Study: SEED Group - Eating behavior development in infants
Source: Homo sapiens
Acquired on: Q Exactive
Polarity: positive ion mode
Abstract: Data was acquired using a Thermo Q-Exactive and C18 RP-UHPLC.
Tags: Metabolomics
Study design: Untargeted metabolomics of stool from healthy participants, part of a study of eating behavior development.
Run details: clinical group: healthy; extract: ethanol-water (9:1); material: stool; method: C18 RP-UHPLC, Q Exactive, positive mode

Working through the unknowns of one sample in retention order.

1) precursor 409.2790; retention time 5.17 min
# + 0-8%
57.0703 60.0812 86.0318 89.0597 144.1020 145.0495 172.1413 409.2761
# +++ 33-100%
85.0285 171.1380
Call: Best ion formula, uncertain: C23H38NO5+. The selected precursor is its M+1 isotope peak. Confidence 0.57.

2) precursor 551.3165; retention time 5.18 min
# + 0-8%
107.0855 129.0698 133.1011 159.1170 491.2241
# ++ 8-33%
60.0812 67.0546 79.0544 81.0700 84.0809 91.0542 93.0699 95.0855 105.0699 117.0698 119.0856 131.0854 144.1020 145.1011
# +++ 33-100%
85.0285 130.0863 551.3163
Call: Ranked ion formulas (unconfirmed): C25H47N2O11+ 0.54. Assuming C25H47N2O11+: fragment formulas: 159.1170 C12H15+, 145.1011 C11H13+, 144.1020 C7H14NO2+, 131.0854 C10H11+, 130.0863 C6H12NO2+, 129.0698 C10H9+, 119.0856 C9H11+, 117.0698 C9H9+, 107.0855 C8H11+, 105.0699 C8H9+, 95.0855 C7H11+, 93.0699 C7H9+, 91.0542 C7H7+, 85.0285 C4H5O2+, 84.0809 C5H10N+, 81.0700 C6H9+, 79.0544 C6H7+, 67.0546 C5H7+, 60.0812 C3H10N+. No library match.

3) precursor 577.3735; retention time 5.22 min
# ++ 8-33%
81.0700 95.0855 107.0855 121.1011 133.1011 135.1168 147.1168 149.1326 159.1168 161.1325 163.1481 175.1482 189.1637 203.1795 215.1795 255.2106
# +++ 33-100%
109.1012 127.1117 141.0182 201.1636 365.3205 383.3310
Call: Best ion formula, uncertain: C33H53O8+. Confidence 0.74.
Fragment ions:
  81.0700: C6H9+
  95.0855: C7H11+
  107.0855: C8H11+
  109.1012: C8H13+
  121.1011: C9H13+
  127.1117: C8H15O+
  135.1168: C10H15+
  141.0182: C6H5O4+
  147.1168: C11H15+
  149.1326: C11H17+
  159.1168: C12H15+
  161.1325: C12H17+
  163.1481: C12H19+
  175.1482: C13H19+
  189.1637: C14H21+
  201.1636: C15H21+
  203.1795: C15H23+
  215.1795: C16H23+
  255.2106: C19H27+
  365.3205: C27H41+
  383.3310: C27H43O+ (C6H10O7 lost)

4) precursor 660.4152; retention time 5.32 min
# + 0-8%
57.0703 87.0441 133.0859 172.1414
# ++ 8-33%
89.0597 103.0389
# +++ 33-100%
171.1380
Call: [M+NH4]+ of C30H58O14, probably CCCCCCCC(=O)OCCOCCOCCOCCOCCOCCOCCOCCOCCOCCOCC(=O)O. Confidence 0.72.
Fragment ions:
  89.0597: C4H9O2+
  103.0389: C4H7O3+ (piece *CCOCC(=O)O)
  171.1380: C10H19O2+ (piece *CCOC(=O)CCCCCCC)
Chance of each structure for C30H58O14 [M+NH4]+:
  CCCCCCCC(=O)OCCOCCOCCOCCOCCOCCOCCOCCOCCOCCOCC(=O)O (0.72)
  not listed (0.28)

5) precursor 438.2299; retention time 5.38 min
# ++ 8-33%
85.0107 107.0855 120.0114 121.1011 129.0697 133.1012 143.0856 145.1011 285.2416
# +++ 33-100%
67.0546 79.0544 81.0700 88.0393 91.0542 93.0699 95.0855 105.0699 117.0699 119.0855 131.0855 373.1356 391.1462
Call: Ranked ion formulas (unconfirmed): C23H36NO5S+ 0.64. Top candidate: [M+H]+ of C23H35NO5S. Assuming C23H36NO5S+: main product ions: 285.2416 C17H33O3+, 145.1011 C11H13+, 143.0856 C11H11+, 131.0855 C10H11+, 129.0697 C10H9+, 121.1011 C9H13+, 120.0114 C3H6NO2S+, 119.0855 C9H11+, 117.0699 C9H9+, 107.0855 C8H11+, 105.0699 C8H9+, 95.0855 C7H11+, 93.0699 C7H9+, 91.0542 C7H7+, 88.0393 C3H6NO2+, 85.0107 C4H5S+, 81.0700 C6H9+, 79.0544 C6H7+, 67.0546 C5H7+. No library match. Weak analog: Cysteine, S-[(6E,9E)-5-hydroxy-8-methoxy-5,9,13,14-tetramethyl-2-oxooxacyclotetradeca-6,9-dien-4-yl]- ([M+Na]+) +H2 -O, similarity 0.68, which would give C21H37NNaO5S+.

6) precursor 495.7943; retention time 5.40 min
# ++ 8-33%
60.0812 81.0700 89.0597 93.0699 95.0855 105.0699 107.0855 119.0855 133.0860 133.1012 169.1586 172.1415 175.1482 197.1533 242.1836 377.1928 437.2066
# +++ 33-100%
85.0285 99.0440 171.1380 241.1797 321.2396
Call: Fragments with one fitting formula: 171.1380 C10H19O2+, 169.1586 C11H21O+, 119.0855 C9H11+, 107.0855 C8H11+, 105.0699 C8H9+, 99.0440 C5H7O2+, 95.0855 C7H11+, 93.0699 C7H9+, 89.0597 C4H9O2+, 85.0285 C4H5O2+, 81.0700 C6H9+, 60.0812 C3H10N+. Commonly read as 89.0597 (polyethylene glycol unit), 85.0285 (the acylcarnitine marker), though other structures fit. Formula: undetermined. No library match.

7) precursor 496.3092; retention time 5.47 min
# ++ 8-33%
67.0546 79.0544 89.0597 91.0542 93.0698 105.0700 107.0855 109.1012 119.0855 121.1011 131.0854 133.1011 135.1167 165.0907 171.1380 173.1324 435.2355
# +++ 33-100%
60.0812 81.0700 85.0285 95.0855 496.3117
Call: Fragments with one fitting formula: 173.1324 C13H17+, 171.1380 C10H19O2+, 135.1167 C10H15+, 131.0854 C10H11+, 121.1011 C9H13+, 119.0855 C9H11+, 109.1012 C8H13+, 107.0855 C8H11+, 105.0700 C8H9+, 95.0855 C7H11+, 93.0698 C7H9+, 91.0542 C7H7+, 89.0597 C4H9O2+, 85.0285 C4H5O2+, 81.0700 C6H9+, 79.0544 C6H7+, 67.0546 C5H7+, 60.0812 C3H10N+. Commonly read as 91.0542 (benzyl or tropylium), 89.0597 (polyethylene glycol unit), 85.0285 (the acylcarnitine marker), though other structures fit. Ranked ion formulas (unconfirmed): C23H46NO10+ 0.09. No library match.

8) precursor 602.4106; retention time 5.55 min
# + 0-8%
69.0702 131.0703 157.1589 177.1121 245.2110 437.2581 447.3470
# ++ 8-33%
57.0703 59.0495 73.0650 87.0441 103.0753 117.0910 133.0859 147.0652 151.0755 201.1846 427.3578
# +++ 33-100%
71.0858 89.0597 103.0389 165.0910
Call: [M+NH4]+ of C28H56O12; best candidate, uncertain: CCCCCCCCOCCOCCOCCOCCOCCOCCOCCOCCOCCOCC(=O)O. Confidence 0.60.
Fragment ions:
  57.0703: C4H9+
  59.0495: C3H7O+
  69.0702: C5H9+
  71.0858: C5H11+
  73.0650: C4H9O+
  87.0441: C4H7O2+
  89.0597: C4H9O2+
  103.0389: C4H7O3+
  103.0753: C5H11O2+
  117.0910: C6H13O2+
  131.0703: C6H11O3+
  147.0652: C6H11O4+
  151.0755: C9H11O2+
  157.1589: C10H21O+
  165.0910: C10H13O2+
  177.1121: C8H17O4+
  201.1846: C12H25O2+
  245.2110: C14H29O3+
Chance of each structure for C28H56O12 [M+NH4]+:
  CCCCCCCCOCCOCCOCCOCCOCCOCCOCCOCCOCCOCC(=O)O (0.60)
  not listed (0.40)

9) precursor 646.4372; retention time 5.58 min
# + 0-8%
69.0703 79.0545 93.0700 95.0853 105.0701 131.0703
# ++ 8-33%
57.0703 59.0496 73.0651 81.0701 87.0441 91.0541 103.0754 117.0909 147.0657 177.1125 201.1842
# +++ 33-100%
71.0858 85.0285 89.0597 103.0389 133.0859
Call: [M+NH4]+ of C30H60O13; best candidate, uncertain: CCCCCCCCOCCOCCOCCOCCOCCOCCOCCOCCOCCOCCOCC(=O)O. Confidence 0.61.
Fragment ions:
  57.0703: C4H9+
  59.0496: C3H7O+
  69.0703: C5H9+
  71.0858: C5H11+
  73.0651: C4H9O+
  79.0545: C6H7+
  81.0701: C6H9+
  85.0285: C4H5O2+
  87.0441: C4H7O2+
  89.0597: C4H9O2+
  91.0541: C7H7+
  93.0700: C7H9+
  95.0853: C7H11+
  103.0389: C4H7O3+
  103.0754: C5H11O2+
  105.0701: C8H9+
  117.0909: C6H13O2+
  131.0703: C6H11O3+
  147.0657: C6H11O4+
  177.1125: C8H17O4+
  201.1842: C12H25O2+
Chance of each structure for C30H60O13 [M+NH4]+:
  CCCCCCCCOCCOCCOCCOCCOCCOCCOCCOCCOCCOCCOCC(=O)O (0.61)
  not listed (0.39)

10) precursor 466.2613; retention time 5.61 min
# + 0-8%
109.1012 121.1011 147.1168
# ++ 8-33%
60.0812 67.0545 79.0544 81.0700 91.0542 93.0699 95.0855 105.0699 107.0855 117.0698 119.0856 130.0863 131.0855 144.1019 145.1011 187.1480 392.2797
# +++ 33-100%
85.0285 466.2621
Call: Ranked ion formulas (unconfirmed): C25H40NO5S+ 0.86. Assuming C25H40NO5S+: main product ions: 392.2797 C23H38NO4+, 187.1480 C14H19+, 147.1168 C11H15+, 145.1011 C11H13+, 144.1019 C7H14NO2+, 131.0855 C10H11+, 130.0863 C6H12NO2+, 121.1011 C9H13+, 119.0856 C9H11+, 117.0698 C9H9+, 109.1012 C8H13+, 107.0855 C8H11+, 105.0699 C8H9+, 95.0855 C7H11+, 93.0699 C7H9+, 91.0542 C7H7+, 85.0285 C4H5O2+, 81.0700 C6H9+, 79.0544 C6H7+, 67.0545 C5H7+, 60.0812 C3H10N+. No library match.

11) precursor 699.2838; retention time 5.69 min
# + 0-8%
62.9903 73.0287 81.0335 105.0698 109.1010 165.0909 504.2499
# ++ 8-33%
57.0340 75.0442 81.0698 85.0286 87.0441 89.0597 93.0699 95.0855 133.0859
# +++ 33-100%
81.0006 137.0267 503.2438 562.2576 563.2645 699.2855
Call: Fragments with one fitting formula: 109.1010 C8H13+, 105.0698 C8H9+, 95.0855 C7H11+, 93.0699 C7H9+, 89.0597 C4H9O2+, 87.0441 C4H7O2+, 85.0286 C4H5O2+, 81.0698 C6H9+, 81.0335 C5H5O+, 75.0442 C3H7O2+, 73.0287 C3H5O2+, 57.0340 C3H5O+. Commonly read as 89.0597 (polyethylene glycol unit), though other structures fit. Formula: undetermined. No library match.

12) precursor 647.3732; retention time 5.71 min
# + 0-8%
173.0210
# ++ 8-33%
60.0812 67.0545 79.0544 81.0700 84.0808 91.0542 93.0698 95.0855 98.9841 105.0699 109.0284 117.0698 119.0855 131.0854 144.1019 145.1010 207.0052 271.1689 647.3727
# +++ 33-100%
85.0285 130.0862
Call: Fragments with one fitting formula: 145.1010 C11H13+, 144.1019 C7H14NO2+, 131.0854 C10H11+, 130.0862 C6H12NO2+, 119.0855 C9H11+, 117.0698 C9H9+, 109.0284 C6H5O2+, 105.0699 C8H9+, 95.0855 C7H11+, 93.0698 C7H9+, 91.0542 C7H7+, 85.0285 C4H5O2+, 84.0808 C5H10N+, 81.0700 C6H9+, 79.0544 C6H7+, 67.0545 C5H7+, 60.0812 C3H10N+. Commonly read as 91.0542 (benzyl or tropylium), 85.0285 (the acylcarnitine marker), though other structures fit. Formula: undetermined. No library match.

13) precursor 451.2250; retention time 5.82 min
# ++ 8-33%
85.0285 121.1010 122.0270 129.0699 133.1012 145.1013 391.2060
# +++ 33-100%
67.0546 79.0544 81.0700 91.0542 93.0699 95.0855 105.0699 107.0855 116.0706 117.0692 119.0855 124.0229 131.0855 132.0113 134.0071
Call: Fragments with one fitting formula: 145.1013 C11H13+, 131.0855 C10H11+, 129.0699 C10H9+, 121.1010 C9H13+, 119.0855 C9H11+, 117.0692 C9H9+, 116.0706 C5H10NO2+, 107.0855 C8H11+, 105.0699 C8H9+, 95.0855 C7H11+, 93.0699 C7H9+, 91.0542 C7H7+, 85.0285 C4H5O2+, 81.0700 C6H9+, 79.0544 C6H7+, 67.0546 C5H7+. Commonly read as 91.0542 (benzyl or tropylium), though other structures fit. Formula: undetermined. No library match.

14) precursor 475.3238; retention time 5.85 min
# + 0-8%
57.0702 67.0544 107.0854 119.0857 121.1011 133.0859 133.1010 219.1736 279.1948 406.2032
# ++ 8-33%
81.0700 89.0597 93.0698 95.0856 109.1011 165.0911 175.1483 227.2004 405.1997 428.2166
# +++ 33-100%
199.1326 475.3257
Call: Best ion formula, uncertain: C23H48NaO8+. Another ion of the same compound would help confirm this. Confidence 0.63.
Fragment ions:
  57.0702: C4H9+
  67.0544: C5H7+
  81.0700: C6H9+
  89.0597: C4H9O2+
  93.0698: C7H9+
  95.0856: C7H11+
  107.0854: C8H11+
  109.1011: C8H13+
  119.0857: C9H11+
  121.1011: C9H13+
  165.0911: C10H13O2+
  175.1483: C13H19+
  199.1326: C11H19O3+
  219.1736: C15H23O+
  227.2004: C14H27O2+
  475.3257: C23H48NaO8+ precursor

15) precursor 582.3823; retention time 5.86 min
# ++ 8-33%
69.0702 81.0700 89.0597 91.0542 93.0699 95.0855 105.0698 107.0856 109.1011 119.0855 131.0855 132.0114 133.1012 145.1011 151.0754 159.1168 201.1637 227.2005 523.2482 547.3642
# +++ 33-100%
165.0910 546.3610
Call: Neutral losses: 2 H2O to 546.3610. Fragments with one fitting formula: 159.1168 C12H15+, 145.1011 C11H13+, 131.0855 C10H11+, 119.0855 C9H11+, 109.1011 C8H13+, 107.0856 C8H11+, 105.0698 C8H9+, 95.0855 C7H11+, 93.0699 C7H9+, 91.0542 C7H7+, 89.0597 C4H9O2+, 81.0700 C6H9+, 69.0702 C5H9+. Ranked ion formulas (unconfirmed): C28H56NO11+ 0.23. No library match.

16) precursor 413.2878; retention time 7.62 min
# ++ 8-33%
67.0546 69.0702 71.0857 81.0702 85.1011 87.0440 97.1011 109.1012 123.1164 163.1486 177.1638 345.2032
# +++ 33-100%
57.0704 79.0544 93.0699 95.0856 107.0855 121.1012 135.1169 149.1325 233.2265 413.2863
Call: Best ion formula, uncertain: C23H41O6+. Confidence 0.64.
Fragment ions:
  57.0704: C4H9+
  67.0546: C5H7+
  69.0702: C5H9+
  71.0857: C5H11+
  79.0544: C6H7+
  81.0702: C6H9+
  85.1011: C6H13+
  87.0440: C4H7O2+
  93.0699: C7H9+
  95.0856: C7H11+
  97.1011: C7H13+
  107.0855: C8H11+
  109.1012: C8H13+
  121.1012: C9H13+
  123.1164: C9H15+
  135.1169: C10H15+
  149.1325: C11H17+
  163.1486: C12H19+
  177.1638: C13H21+
  233.2265: C17H29+ (C6H12O6 lost)
  413.2863: C23H41O6+ precursor
Chance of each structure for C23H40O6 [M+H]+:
  2,4-diacetyloxyheptadec-16-enyl acetate, C=CCCCCCCCCCCCC(CC(COC(C)=O)OC(C)=O)OC(C)=O (0.22)
  not listed (0.78)

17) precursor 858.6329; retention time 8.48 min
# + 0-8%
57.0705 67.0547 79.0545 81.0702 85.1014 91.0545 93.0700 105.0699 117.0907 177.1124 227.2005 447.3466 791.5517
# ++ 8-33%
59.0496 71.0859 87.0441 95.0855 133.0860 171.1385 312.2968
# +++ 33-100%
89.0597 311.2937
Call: Fragments with one fitting formula: 171.1385 C10H19O2+, 95.0855 C7H11+, 93.0700 C7H9+, 89.0597 C4H9O2+, 87.0441 C4H7O2+, 81.0702 C6H9+, 71.0859 C5H11+, 59.0496 C3H7O+. Commonly read as 89.0597 (polyethylene glycol unit), though other structures fit. Formula: undetermined. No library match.

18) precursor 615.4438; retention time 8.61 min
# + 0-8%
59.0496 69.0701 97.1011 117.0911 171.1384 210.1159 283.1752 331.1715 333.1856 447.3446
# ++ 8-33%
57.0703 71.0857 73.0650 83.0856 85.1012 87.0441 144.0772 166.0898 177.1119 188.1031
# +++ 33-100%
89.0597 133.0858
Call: Fragments with one fitting formula: 117.0911 C6H13O2+, 97.1011 C7H13+, 89.0597 C4H9O2+, 87.0441 C4H7O2+, 85.1012 C6H13+, 83.0856 C6H11+, 73.0650 C4H9O+, 71.0857 C5H11+, 69.0701 C5H9+, 59.0496 C3H7O+, 57.0703 C4H9+. Commonly read as 89.0597 (polyethylene glycol unit), though other structures fit. Formula: undetermined. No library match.
